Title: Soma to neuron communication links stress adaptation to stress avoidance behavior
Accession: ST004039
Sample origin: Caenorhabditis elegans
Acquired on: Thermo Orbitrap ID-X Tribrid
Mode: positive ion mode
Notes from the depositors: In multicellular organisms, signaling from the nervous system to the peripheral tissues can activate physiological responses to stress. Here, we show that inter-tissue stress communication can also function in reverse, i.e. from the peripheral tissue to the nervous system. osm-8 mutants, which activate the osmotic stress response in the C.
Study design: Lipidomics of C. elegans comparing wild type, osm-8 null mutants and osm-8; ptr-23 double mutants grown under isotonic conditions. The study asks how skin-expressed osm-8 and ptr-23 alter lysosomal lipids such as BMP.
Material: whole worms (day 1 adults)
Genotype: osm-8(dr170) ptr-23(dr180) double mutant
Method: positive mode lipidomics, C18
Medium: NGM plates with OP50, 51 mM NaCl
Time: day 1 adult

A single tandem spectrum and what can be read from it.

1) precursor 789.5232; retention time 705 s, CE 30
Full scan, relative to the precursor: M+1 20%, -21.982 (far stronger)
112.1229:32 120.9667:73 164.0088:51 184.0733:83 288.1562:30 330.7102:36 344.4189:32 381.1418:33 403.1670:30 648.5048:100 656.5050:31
Tentative composition C43H76NNaO8P+. The selected precursor is its M+1 isotope peak.
